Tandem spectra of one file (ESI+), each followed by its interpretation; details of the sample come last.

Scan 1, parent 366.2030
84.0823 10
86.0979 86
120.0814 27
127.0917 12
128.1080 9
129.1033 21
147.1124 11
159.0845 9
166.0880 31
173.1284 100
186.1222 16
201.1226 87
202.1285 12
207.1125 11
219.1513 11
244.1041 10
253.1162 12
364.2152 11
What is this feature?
The ion is C18H28N3O5+. This scan alone may not settle the call. Retention time: 179 s.

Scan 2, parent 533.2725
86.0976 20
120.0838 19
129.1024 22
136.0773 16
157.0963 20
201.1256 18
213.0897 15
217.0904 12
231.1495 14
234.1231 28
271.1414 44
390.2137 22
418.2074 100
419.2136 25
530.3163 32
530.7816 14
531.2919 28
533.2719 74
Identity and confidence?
Tentative composition C25H37N6O7+. This scan alone may not settle the call. Retention time: 179 s.

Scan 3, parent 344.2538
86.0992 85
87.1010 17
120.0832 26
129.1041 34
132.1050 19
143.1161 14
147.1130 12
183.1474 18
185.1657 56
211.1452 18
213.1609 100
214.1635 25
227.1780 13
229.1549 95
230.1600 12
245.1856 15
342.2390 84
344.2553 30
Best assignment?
The ion is C17H34N3O4+. This scan alone may not settle the call. Retention time: 181 s.

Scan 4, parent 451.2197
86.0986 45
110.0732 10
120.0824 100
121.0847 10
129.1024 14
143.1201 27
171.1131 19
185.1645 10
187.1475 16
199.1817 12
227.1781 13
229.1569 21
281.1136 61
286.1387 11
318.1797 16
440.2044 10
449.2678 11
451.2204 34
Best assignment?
Tentative composition C21H31N4O7+. This scan alone may not settle the call. Retention time: 183 s.

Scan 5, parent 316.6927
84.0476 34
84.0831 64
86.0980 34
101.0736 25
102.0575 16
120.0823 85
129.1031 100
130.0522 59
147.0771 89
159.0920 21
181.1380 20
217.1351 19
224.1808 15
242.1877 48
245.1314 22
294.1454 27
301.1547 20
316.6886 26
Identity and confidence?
No formula scored well. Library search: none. Retention time: 184 s.

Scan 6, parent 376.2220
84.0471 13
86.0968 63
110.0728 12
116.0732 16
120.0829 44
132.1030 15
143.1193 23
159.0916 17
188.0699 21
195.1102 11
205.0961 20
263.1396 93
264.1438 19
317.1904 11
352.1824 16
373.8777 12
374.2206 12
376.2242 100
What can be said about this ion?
Ion C20H30N3O4+, likely [M+H]+ of C20H29N3O4; structure open. This scan alone may not settle the call. (p = 0.74). Retention time: 184 s.
Peak assignments: 376.2242 C20H30N3O4+ (precursor) | 263.1396 C14H19N2O3+ | 159.0916 C10H11N2+ | 143.1193 C7H15N2O+ | 132.1030 C6H14NO2+ | 86.0968 C5H12N+
Structure candidates for C20H29N3O4 [M+H]+, most likely first: 0.15 Leu-Phe-Pro, CC(C)CC(N)C(=O)NC(Cc1ccccc1)C(=O)N1CCCC1C(=O)O | 0.10 Leu-Pro-Phe, CC(C)CC(N)C(=O)N1CCCC1C(=O)NC(Cc1ccccc1)C(=O)O | 0.08 Ile-Phe-Pro, CCC(C)C(N)C(=O)NC(Cc1ccccc1)C(=O)N1CCCC1C(=O)O | 0.04 CC(C)CC(N)C(=O)N1CCC(C(=O)NC(C(=O)O)c2ccccc2)CC1 | 0.03 Ile-Pro-Phe, CCC(C)C(N)C(=O)N1CCCC1C(=O)NC(Cc1ccccc1)C(=O)O | 0.60 not listed

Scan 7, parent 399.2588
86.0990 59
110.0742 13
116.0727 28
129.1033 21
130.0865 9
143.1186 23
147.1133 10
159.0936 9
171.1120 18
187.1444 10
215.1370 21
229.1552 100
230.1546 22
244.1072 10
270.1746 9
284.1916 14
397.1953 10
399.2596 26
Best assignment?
Tentative composition C19H35N4O5+. This scan alone may not settle the call. Retention time: 184 s.

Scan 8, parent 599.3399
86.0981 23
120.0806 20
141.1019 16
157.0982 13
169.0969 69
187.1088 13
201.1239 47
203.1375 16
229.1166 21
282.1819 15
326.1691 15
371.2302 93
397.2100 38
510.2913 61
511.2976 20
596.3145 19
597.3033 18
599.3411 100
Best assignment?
Ion C27H47N6O9+, likely [M+H]+ of C27H46N6O9; structure open. This scan alone may not settle the call. (p = 0.78). Retention time: 185 s.
Peak assignments: 599.3411 C27H47N6O9+ (precursor) | 397.2100 C18H29N4O6+ | 326.1691 C10H24N5O7+ | 282.1819 C14H24N3O3+ | 201.1239 C9H17N2O3+ | 187.1088 C8H15N2O3+ | 169.0969 C8H13N2O2+ | 157.0982 C7H13N2O2+ | 141.1019 C7H13N2O+ | 120.0806 C8H10N+

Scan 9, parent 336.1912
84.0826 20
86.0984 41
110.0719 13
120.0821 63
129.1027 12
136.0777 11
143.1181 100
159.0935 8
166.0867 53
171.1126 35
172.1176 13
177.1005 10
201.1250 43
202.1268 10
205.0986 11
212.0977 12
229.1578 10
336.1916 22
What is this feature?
Tentative composition C17H26N3O4+. (p = 0.59). Retention time: 186 s.
Peak assignments: 336.1916 C17H26N3O4+ (precursor) | 205.0986 C11H13N2O2+ | 201.1250 C9H17N2O3+ | 171.1126 C8H15N2O2+ | 166.0867 C9H12NO2+ | 143.1181 C7H15N2O+ | 129.1027 C6H13N2O+ | 120.0821 C8H10N+ | 110.0719 C5H8N3+
Structure candidates for C17H25N3O4 [M+H]+, most likely first: 0.22 Gly-Leu-Phe, CC(C)CC(NC(=O)CN)C(=O)NC(Cc1ccccc1)C(=O)O | 0.12 Leu-Gly-Phe, CC(C)CC(N)C(=O)NCC(=O)NC(Cc1ccccc1)C(=O)O | 0.04 Ile-Gly-Phe, CCC(C)C(N)C(=O)NCC(=O)NC(Cc1ccccc1)C(=O)O | 0.03 Gly-Ile-Phe, CCC(C)C(NC(=O)CN)C(=O)NC(Cc1ccccc1)C(=O)O | 0.03 Val-Ala-Phe, CC(NC(=O)C(N)C(C)C)C(=O)NC(Cc1ccccc1)C(=O)O | 0.56 not listed

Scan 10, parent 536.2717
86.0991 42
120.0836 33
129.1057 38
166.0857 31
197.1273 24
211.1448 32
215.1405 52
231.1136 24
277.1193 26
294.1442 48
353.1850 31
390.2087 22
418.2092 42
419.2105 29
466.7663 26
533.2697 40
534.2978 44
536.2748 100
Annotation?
Tentative composition C25H38N5O8+. (p = 0.69). Retention time: 189 s.
Peak assignments: 536.2748 C25H38N5O8+ (precursor) | 419.2105 C24H27N4O3+ | 418.2092 C20H28N5O5+ | 277.1193 C14H17N2O4+ | 231.1136 C13H15N2O2+ | 215.1405 C10H19N2O3+ | 211.1448 C11H19N2O2+ | 197.1273 C8H15N5O+• | 166.0857 C7H10N4O+•

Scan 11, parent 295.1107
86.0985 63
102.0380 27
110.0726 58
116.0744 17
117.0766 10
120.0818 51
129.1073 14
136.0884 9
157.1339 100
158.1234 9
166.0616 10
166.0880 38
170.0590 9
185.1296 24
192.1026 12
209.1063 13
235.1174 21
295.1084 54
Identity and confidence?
Small ions: 157.1339 C8H17N2O+, 120.0818 C8H10N+. Commonly read as 120.0818 (phenylalanine immonium), though other structures fit. No formula scored well. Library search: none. Retention time: 189 s.

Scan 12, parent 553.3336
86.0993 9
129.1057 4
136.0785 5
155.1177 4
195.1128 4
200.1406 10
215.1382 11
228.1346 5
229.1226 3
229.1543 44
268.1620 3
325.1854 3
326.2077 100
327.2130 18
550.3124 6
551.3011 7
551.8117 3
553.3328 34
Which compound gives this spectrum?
Ion C26H45N6O7+, likely [M+H]+ of C26H44N6O7; structure open. Likely class: Polypeptides. (p = 0.83). Retention time: 190 s.
Peak assignments: 553.3328 C26H45N6O7+ (precursor) | 326.2077 C16H28N3O4+ | 228.1346 C10H18N3O3+ | 200.1406 C9H18N3O2+ | 195.1128 C10H15N2O2+
Structure candidates for C26H44N6O7 [M+H]+, most likely first: 0.47 CCC(C)C(NC(=O)C(N)CC(N)=O)C(=O)N1CCCC1C(=O)N1CCCC1C(=O)NC(CC(C)C)C(=O)O | 0.53 not listed

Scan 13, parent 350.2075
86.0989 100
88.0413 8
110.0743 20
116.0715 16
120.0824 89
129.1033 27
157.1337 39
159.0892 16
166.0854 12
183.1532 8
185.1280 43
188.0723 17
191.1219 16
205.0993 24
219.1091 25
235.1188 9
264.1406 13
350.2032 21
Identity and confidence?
The ion is C18H28N3O4+. This scan alone may not settle the call. Retention time: 190 s.

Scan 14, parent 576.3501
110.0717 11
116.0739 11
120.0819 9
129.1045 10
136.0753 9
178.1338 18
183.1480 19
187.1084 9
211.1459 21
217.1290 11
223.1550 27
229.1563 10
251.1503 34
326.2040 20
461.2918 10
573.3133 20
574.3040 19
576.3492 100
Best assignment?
Ion C28H46N7O6+, likely [M+H]+ of C28H45N7O6; structure open. This scan alone may not settle the call. (p = 0.90). Retention time: 196 s.
Peak assignments: 576.3492 C28H46N7O6+ (precursor) | 326.2040 C11H28N5O6+ | 229.1563 C11H21N2O3+ | 223.1550 C10H23O5+ | 187.1084 C8H15N2O3+ | 178.1338 C10H16N3+ | 136.0753 C8H10NO+ | 120.0819 C8H10N+ | 110.0717 C5H8N3+
Structure candidates for C28H45N7O6 [M+H]+, most likely first: 0.30 CC(C)CC(NC(=O)C1CCCN1C(=O)C(CC(C)C)NC(=O)C(N)Cc1cnc[nH]1)C(=O)N1CCCC1C(=O)O | 0.03 CCC(C)C(NC(=O)C1CCCN1C(=O)C(NC(=O)C(N)Cc1cnc[nH]1)C(C)CC)C(=O)N1CCCC1C(=O)O (in silico) | 0.03 CCC(C)C(NC(=O)C(N)Cc1cnc[nH]1)C(=O)N1CCCC1C(=O)NC(CC(C)C)C(=O)N1CCCC1C(=O)O (in silico) | 0.64 not listed

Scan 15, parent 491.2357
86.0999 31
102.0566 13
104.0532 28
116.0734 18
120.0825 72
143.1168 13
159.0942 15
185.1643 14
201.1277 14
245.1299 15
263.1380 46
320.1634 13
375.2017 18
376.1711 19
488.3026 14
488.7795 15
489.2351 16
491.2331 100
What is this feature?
No formula scored well. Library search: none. Retention time: 202 s.

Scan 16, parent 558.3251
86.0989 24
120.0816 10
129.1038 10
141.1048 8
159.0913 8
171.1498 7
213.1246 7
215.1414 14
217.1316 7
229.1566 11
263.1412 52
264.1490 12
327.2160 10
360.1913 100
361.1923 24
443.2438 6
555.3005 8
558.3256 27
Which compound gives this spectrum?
Small ions: 171.1498 C9H19N2O+, 120.0816 C8H10N+. No formula scored well. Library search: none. Retention time: 202 s.

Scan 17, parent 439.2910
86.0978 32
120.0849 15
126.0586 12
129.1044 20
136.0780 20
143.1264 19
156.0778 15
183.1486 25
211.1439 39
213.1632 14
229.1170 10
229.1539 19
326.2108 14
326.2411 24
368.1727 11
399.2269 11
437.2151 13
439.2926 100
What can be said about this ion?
The ion is C22H39N4O5+. This scan alone may not settle the call. Retention time: 203 s.

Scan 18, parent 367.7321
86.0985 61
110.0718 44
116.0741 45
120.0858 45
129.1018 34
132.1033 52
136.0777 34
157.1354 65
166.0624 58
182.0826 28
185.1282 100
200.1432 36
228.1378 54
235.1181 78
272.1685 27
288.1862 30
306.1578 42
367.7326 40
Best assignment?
Small ions: 110.0718 C5H8N3+. Commonly read as 110.0718 (histidine immonium), though other structures fit. No formula scored well. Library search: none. Retention time: 207 s.

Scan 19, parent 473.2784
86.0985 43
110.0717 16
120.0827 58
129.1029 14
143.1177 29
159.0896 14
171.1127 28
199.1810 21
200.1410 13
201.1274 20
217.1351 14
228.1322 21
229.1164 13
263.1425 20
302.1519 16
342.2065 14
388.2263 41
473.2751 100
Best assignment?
Small ions: 129.1029 C6H13N2O+, 110.0717 C5H8N3+. Commonly read as 110.0717 (histidine immonium), though other structures fit. No formula scored well. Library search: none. Retention time: 211 s.

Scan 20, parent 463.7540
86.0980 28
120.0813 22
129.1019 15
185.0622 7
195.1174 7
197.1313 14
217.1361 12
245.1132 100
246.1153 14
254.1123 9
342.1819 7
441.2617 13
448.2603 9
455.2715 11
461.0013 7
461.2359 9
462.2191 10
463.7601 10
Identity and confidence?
Small ions: 120.0813 C8H10N+. Commonly read as 120.0813 (phenylalanine immonium), though other structures fit. No formula scored well. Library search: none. Retention time: 214 s.

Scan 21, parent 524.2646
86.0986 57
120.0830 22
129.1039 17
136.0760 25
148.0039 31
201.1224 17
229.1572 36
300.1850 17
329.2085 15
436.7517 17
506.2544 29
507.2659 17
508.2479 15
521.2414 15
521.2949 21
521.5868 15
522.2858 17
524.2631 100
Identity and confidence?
Precursor loses H2O to 506.2544. Small ions: 136.0760 C8H10NO+. Commonly read as 136.0760 (tyrosine immonium), though other structures fit. No formula scored well. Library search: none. Retention time: 214 s.

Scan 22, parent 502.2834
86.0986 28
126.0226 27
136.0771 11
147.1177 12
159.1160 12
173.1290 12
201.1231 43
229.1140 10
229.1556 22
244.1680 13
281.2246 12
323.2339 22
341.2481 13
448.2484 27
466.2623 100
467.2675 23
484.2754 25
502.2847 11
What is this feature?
The ion is C25H44NO7S+. This scan alone may not settle the call. (p = 0.94). Retention time: 216 s.
Peak assignments: 502.2847 C25H44NO7S+ (precursor) | 484.2754 C25H42NO6S+ (loss of H2O) | 466.2623 C25H40NO5S+ (loss of 2 H2O) | 341.2481 C23H33O2+ | 147.1177 C11H15+ | 136.0771 C8H10NO+ | 126.0226 C2H8NO3S+
Structure candidates for C25H43NO7S [M+H]+, most likely first: 0.11 CC(CC(=O)NCCS(=O)(=O)O)C1CCC2C3C(O)CC4CC(O)CCC4(C)C3CC(O)C12C | 0.04 CC12CCC(O)CC1CC(O)C1C2CC(O)C2(C)C(CCCC(=O)NCCS(=O)(=O)O)CCC12 | 0.85 not listed

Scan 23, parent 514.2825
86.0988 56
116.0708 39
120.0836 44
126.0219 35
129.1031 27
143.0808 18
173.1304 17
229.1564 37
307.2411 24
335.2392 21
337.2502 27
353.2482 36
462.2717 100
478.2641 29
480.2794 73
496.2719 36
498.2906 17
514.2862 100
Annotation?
The ion is C26H44NO7S+. This scan alone may not settle the call. Retention time: 220 s.

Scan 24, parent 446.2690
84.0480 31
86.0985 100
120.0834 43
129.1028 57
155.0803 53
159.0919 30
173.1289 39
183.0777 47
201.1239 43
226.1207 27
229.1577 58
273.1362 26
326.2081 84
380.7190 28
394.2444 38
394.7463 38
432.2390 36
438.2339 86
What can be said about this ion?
Small ions: 159.0919 C10H11N2+, 129.1028 C6H13N2O+. Commonly read as 159.0919 (tryptophan immonium), though other structures fit. No formula scored well. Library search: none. Retention time: 220 s.

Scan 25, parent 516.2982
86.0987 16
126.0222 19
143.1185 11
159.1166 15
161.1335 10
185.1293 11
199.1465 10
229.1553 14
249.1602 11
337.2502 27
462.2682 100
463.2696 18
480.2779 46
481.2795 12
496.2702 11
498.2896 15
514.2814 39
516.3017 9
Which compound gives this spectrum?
Ion C26H46NO7S+, likely [M+H]+ of C26H45NO7S; structure open. Likely class: Steroids and steroid derivatives. (p = 0.71). Retention time: 221 s.
Peak assignments: 516.3017 C26H46NO7S+ (precursor) | 498.2896 C26H44NO6S+ (loss of H2O) | 480.2779 C26H42NO5S+ (loss of 2 H2O) | 462.2682 C26H40NO4S+ (loss of 3 H2O) | 161.1335 C12H17+ | 159.1166 C12H15+ | 126.0222 C2H8NO3S+
Structure candidates for C26H45NO7S [M+H]+, most likely first: 0.14 taurohyocholic acid, CC(CCC(=O)NCCS(=O)(=O)O)C1CCC2C3C(O)C(O)C4CC(O)CCC4(C)C3CCC12C | 0.10 CC(CCC(=O)NCCS(=O)(=O)O)C1CCC2C3(O)CCC4CC(O)CCC4(C)C3CC(O)C12C | 0.76 not listed

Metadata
Organism or sample type: Mus musculus
Mass spectrometer: maXis
Preparation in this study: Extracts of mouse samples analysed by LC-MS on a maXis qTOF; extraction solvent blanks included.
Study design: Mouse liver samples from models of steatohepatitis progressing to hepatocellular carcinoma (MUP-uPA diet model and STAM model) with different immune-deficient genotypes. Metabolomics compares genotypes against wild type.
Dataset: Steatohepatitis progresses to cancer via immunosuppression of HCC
Tags: HCC, NAFLD, NASH
Repository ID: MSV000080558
